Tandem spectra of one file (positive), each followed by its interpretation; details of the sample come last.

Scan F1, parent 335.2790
57.0697,40 [C4H9+]; 64.9838,9; 69.0696,11 [C5H9+];
71.0853,42 [C5H11+]; 72.0005,8; 81.0696,10 [C6H9+];
85.1009,30 [C6H13+]; 89.0594,73; 91.0541,19 [C7H7+];
95.0852,17 [C7H11+]; 97.1005,8 [C7H13+]; 107.0848,8 [C8H11+];
109.1012,16 [C8H13+]; 133.0856,26; 145.9402,9;
149.0228,28; 165.0477,100; 195.1234,14;
204.8249,8; 303.1497,10
ID: Ion C18H39O5+, likely [M+H]+ of C18H38O5; structure open. Class: Organooxygen compounds. Retention 14.1 min.
Candidates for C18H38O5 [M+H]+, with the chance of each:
- 2-[2-[2-(2-decoxyethoxy)ethoxy]ethoxy]ethanol, CCCCCCCCCCOCCOCCOCCOCCO (46%)
- 2-[2-[2-[2-(3-methylnonoxy)ethoxy]ethoxy]ethoxy]ethanol, CCCCCCC(C)CCOCCOCCOCCOCCO (3%)
- none of these (51%)

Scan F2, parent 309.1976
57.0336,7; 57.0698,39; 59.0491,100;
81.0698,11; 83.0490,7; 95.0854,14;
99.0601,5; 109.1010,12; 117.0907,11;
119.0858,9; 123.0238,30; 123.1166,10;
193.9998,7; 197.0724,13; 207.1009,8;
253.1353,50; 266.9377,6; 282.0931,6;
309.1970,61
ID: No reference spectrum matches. Ranked ion formulas (unconfirmed): C18H30O2P+ (score 0.09, explains 74%). Mass differences fit C4H8 to 253.1353. Fragments with one fitting formula: 123.1166 C9H15+, 119.0858 C9H11+, 109.1010 C8H13+, 95.0854 C7H11+, 83.0490 C5H7O+, 81.0698 C6H9+, 59.0491 C3H7O+, 57.0698 C4H9+, 57.0336 C3H5O+. Retention 14.1 min.

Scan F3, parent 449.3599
119.0851,100 [C9H11+]; 133.0639,9 [C9H9O+]; 135.0796,13 [C9H11O+];
338.2385,12
ID: Ion C26H50NaO4+, likely [M+Na]+ of C26H50O4; structure open. Class: Fatty Acyls. Another ion of the same compound would help confirm this. Retention 14.0 min.

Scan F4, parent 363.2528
57.0698,21 [C4H9+]; 81.0696,10 [C6H9+]; 102.0909,7;
123.1166,11 [C9H15+]; 149.0230,100 [C8H5O3+]; 202.1075,6;
219.1265,4
ID: Ion C22H35O4+, likely [M+H]+ of C22H34O4; structure open. Class: Benzene and substituted derivatives. Retention 14.0 min.
Candidates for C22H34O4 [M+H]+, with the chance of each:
- Diisoheptyl phthalate, CC(C)CCCCOC(=O)c1ccccc1C(=O)OCCCCC(C)C (20%)
- Diheptyl phthalate, CCCCCCCOC(=O)c1ccccc1C(=O)OCCCCCCC (20%)
- bis(2,4-dimethylpentan-3-yl) benzene-1,2-dicarboxylate, CC(C)C(OC(=O)c1ccccc1C(=O)OC(C(C)C)C(C)C)C(C)C (5%)
- none of these (55%)

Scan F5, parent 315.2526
55.0176,14 [C3H3O+]; 57.0696,18 [C4H9+]; 71.0856,7 [C5H11+];
81.0695,19 [C6H9+]; 91.0538,100 [C7H7+]; 92.0572,64;
93.0606,14; 95.0854,6 [C7H11+]; 97.1009,6 [C7H13+];
102.0908,7; 107.0853,7 [C8H11+]; 109.1007,5 [C8H13+];
121.1007,29 [C9H13+]; 123.1167,7 [C9H15+]; 133.0641,17 [C9H9O+];
139.1112,36 [C9H15O+]; 149.0227,25; 149.0592,11;
149.0955,5 [C10H13O+]; 150.0261,23; 151.0281,26;
185.1165,16 [C10H17O3+]; 187.1114,20; 203.1270,19 [C10H19O4+];
225.0429,5; 226.1139,7; 227.0403,7;
259.1080,5
ID: Best ion formula, uncertain: C18H35O4+. A better scan would help confirm this. Retention 14.0 min.

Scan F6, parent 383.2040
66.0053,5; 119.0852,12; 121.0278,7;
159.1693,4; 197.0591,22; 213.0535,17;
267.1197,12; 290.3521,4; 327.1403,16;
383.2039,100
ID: The ion is C18H32NaO7+. Retention 14.1 min.

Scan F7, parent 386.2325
55.0541,2; 57.0699,2; 73.0465,8;
83.0489,2; 85.0280,7 [C4H5O2+]; 91.0573,2;
99.0437,4; 101.0593,2; 107.0848,3;
119.0850,100 [C9H11+]; 121.0645,2; 135.0798,13 [C9H11O+];
149.0443,7; 150.0447,3; 167.0546,6;
221.0835,7; 222.0845,11; 225.0423,17;
226.0426,19; 227.0220,2; 228.0227,2;
235.1316,2; 239.0945,6; 240.0949,9;
271.1531,2; 296.1026,3
ID: Best ion formula, uncertain: C23H32NO4+. Retention 14.2 min.

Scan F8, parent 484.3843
69.9711,3; 71.0853,17 [C5H11+]; 73.0649,5 [C4H9O+];
83.0852,6 [C6H11+]; 85.1009,32 [C6H13+]; 89.0594,100 [C4H9O2+];
101.0603,4 [C5H9O2+]; 117.0906,7 [C6H13O2+]; 123.1170,10 [C9H15+];
133.0855,86 [C6H13O3+]; 177.1116,21 [C8H17O4+]; 177.1264,4 [C12H17O+];
202.1073,7 [C9H16NO4+]; 221.1373,5 [C10H21O5+]; 229.2165,6 [C14H29O2+];
273.2439,6; 283.1746,5 [C12H27O7+]; 284.2592,18;
327.2016,23 [C14H31O8+]; 412.3749,4; 467.3565,6 [C24H51O8+ (loss of NH3)]
ID: [M+NH4]+ of C24H50O8; a weak lead is CCCCCCCCCCOCCOCCOCCOCCOCCOCCOCCO or something close to it. Class: Organooxygen compounds. Retention 14.1 min.
Candidates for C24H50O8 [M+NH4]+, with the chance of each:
- CCCCCCCCCCOCCOCCOCCOCCOCCOCCOCCO (65%)
- none of these (35%)

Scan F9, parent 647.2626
135.0268,5; 221.1706,5; 335.1248,100 [C19H20NaO4+];
470.1345,4; 585.0642,5
ID: Best ion formula, uncertain: C38H40NaO8+. A better scan would help confirm this. Retention 14.0 min.

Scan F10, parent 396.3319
57.0698,25 [C4H9+]; 60.0810,6; 71.0853,38 [C5H11+];
83.0854,5 [C6H11+]; 85.0282,17 [C4H5O2+]; 85.1009,43 [C6H13+];
88.1118,12; 89.0593,100 [C4H9O2+]; 101.0590,7 [C5H9O2+];
133.0854,90 [C6H13O3+]; 151.0957,10 [C6H15O4+]; 177.1119,13 [C8H17O4+];
217.8739,6; 239.1481,36 [C10H23O6+]; 282.2642,6;
379.3046,8 [C20H43O6+ (loss of NH3)]; 385.1306,7
ID: [M+NH4]+ of C20H42O6; a weak lead is 2-[2-[2-[2-(2-decoxyethoxy)ethoxy]ethoxy]ethoxy]ethanol, CCCCCCCCCCOCCOCCOCCOCCOCCO or something close to it. Class: Organooxygen compounds. Retention 14.1 min.
Candidates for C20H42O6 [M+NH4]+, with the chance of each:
- 2-[2-[2-[2-(2-decoxyethoxy)ethoxy]ethoxy]ethoxy]ethanol, CCCCCCCCCCOCCOCCOCCOCCOCCO (51%)
- CCCCC(C)CCCCOCCOCCOCCOCCOCCO (6%)
- CCCCCCC(C)CCOCCOCCOCCOCCOCCO (5%)
- CC(C)CCCCCCCOCCOCCOCCOCCOCCO (4%)
- CCCCCC(C)CCCOCCOCCOCCOCCOCCO (4%)
- none of these (30%)

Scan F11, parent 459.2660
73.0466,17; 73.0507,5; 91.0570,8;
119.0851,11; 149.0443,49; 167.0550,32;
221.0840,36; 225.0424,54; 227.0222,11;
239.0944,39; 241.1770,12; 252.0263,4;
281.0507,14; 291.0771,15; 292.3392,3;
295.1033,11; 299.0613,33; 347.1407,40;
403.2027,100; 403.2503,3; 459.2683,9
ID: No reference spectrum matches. Formula: undetermined. Mass differences fit C4H8 to 403.2027. Fragments with one fitting formula: 149.0443 C5H9O5+, 119.0851 C9H11+. Retention 14.2 min.

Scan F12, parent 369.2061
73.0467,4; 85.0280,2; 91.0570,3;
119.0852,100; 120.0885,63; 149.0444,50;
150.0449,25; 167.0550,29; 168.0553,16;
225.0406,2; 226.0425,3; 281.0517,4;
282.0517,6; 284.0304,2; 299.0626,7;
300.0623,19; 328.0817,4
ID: Likely magnesium adduct ion: MgC17H33N2O3S+. Retention 14.2 min.

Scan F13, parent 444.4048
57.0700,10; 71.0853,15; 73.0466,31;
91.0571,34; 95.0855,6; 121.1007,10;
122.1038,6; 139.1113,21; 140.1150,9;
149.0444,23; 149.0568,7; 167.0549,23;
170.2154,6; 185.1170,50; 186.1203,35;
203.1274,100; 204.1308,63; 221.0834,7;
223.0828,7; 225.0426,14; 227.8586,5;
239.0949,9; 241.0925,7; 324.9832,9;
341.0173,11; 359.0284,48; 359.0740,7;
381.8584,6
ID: Ion C26H54NO4+, likely [M+NH4]+ of C26H50O4; structure open. Much of the strong signal is not assigned to this ion. Retention 14.1 min.

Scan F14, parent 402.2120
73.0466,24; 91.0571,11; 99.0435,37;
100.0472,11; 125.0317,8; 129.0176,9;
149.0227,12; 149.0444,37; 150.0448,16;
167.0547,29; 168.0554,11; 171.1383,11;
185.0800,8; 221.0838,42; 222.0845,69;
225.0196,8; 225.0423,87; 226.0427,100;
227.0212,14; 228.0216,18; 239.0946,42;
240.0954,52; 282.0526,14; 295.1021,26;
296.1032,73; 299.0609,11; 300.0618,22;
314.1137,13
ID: Reads as siloxane background ion. A better scan would help confirm this. Retention 14.1 min.

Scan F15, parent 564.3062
86.0963,13 [C5H12N+]; 89.0593,5; 97.0939,4;
104.1068,100 [C5H14NO+]; 119.0852,23 [C9H11+]; 133.0646,6 [C9H9O+];
133.0854,5; 135.0800,6 [C9H11O+]; 146.9818,15 [C2H5NaO4P+];
310.2738,7 [C19H36NO2+]; 505.2331,53; 564.3012,7 [precursor]
ID: Tentatively the lipid LPC 20:5 (C28H48NO7P, [M+Na]+). Retention 14.1 min.

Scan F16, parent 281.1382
46.9386,8; 57.0695,25 [C4H9+]; 57.0723,8;
69.0330,12 [C4H5O+]; 69.0696,19 [C5H9+]; 73.0464,100;
81.0696,22 [C6H9+]; 83.0853,16 [C6H11+]; 85.0281,12 [C4H5O2+];
91.0568,41; 95.0851,34 [C7H11+]; 97.1007,15 [C7H13+];
105.0696,8 [C8H9+]; 107.0850,29 [C8H11+]; 109.1006,19 [C8H13+];
119.0851,14 [C9H11+]; 123.1165,15 [C9H15+]; 133.1000,9 [C10H13+];
135.0797,37 [C9H11O+]; 149.0229,13 [C8H5O3+]; 149.1319,11 [C11H17+];
150.0261,26; 151.0279,23; 265.0200,36;
266.9981,40
ID: Best ion formula, uncertain: C15H21O5+. Retention 14.1 min.

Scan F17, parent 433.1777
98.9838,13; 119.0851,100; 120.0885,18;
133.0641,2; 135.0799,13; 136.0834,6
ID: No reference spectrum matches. Formula: undetermined. Fragments with one fitting formula: 135.0799 C9H11O+, 119.0851 C9H11+. Retention 14.0 min.

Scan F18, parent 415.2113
81.0698,4 [C6H9+]; 95.0848,5 [C7H11+]; 97.0647,12 [C6H9O+];
109.1012,5 [C8H13+]; 119.0851,100 [C9H11+]; 120.0885,56;
121.0918,14; 158.8403,3; 177.1272,6 [C12H17O+];
381.3167,5; 399.3238,4
ID: Best ion formula, uncertain: C24H31O6+. Retention 14.0 min.
Candidates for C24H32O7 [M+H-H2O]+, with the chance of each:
- Schizandrin, COc1cc2c(c(OC)c1OC)-c1c(cc(OC)c(OC)c1OC)CC(C)(O)C(C)C2 (15%)
- none of these (85%)

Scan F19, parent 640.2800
71.9372,3; 182.2065,3; 435.0963,4;
511.1274,20 [C24H23N4O7S+]; 567.1905,100 [C28H31N4O7S+ (loss of C4H11N)]; 623.2529,23 [C32H39N4O7S+ (loss of NH3)]
ID: Best ion formula, uncertain: C32H42N5O7S+. Retention 14.2 min.

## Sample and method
Sample origin: Homo sapiens
Mass spectrometer: Orbitrap Eclipse
Preparation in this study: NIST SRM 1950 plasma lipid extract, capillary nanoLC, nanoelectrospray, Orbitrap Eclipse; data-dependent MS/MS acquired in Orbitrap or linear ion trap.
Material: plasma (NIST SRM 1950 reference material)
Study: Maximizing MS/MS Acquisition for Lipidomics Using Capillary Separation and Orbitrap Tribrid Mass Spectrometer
Keywords: lipidomics, nanoLC, tribrid instrument
